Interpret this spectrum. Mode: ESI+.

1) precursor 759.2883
61.975|55;70.066|54 C4H8N+;73.005|52;79.071|67;107.019|60;145.815|66;162.055|157 C9H8NO2+;177.055|185 C10H9O3+;184.073|89;205.019|63 C3H9O10+;207.066|66 C11H11O4+;259.949|64;269.128|113 C16H17N2O2+;279.113|72 C17H15N2O2+;285.126|76;296.092|75 C17H14NO4+;297.124|1000 C17H17N2O3+;298.127|169;299.139|117 C17H19N2O3+;339.135|96 C19H19N2O4+;353.231|858 C18H31N3O4+•;357.658|65;430.293|193;732.820|67
Call: Tentative composition C39H43N4O12+. This spectrum alone may not be enough to confirm it. Observed at 3.8 min.

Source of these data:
Organism: Mus musculus
MS platform: Q Exactive
Method: C18 positive mode DDA Q Exactive
Material: feces
Dataset: Maternal Infant Mouse Antibiotics
